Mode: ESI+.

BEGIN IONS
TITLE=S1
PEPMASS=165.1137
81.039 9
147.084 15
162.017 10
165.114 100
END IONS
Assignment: Composition C8H13N4+; not identified further. A better scan would help confirm this. Elutes at 10.0 min.

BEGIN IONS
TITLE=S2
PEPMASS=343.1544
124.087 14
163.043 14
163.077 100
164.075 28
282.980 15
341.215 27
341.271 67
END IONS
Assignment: Composition C20H23O5+; not identified further. A better scan would help confirm this. Some main peaks are unassigned, so the spectrum may be mixed. Elutes at 9.8 min.

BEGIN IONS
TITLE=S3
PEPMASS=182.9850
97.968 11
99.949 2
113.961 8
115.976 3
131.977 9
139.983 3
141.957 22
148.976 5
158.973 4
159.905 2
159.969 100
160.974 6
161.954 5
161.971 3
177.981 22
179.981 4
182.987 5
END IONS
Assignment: Reads as inorganic or metal-containing ion. Confidence 0.80. Elutes at 10.0 min.

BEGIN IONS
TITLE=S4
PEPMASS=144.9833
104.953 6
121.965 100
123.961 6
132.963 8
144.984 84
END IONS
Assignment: Composition C5H2N2NaS+; not identified further. A better scan would help confirm this. Elutes at 9.9 min.

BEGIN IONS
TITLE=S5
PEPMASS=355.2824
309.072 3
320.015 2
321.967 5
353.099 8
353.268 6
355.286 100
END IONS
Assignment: Best ion formula, uncertain: C21H39O4+. Elutes at 9.9 min.

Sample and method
Instrument: maXis
Study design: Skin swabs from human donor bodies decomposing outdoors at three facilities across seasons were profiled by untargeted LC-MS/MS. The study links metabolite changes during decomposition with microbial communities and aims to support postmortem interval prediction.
Run details: run type: blank; method: reverse phase C18, positive ESI, maXis II
Study: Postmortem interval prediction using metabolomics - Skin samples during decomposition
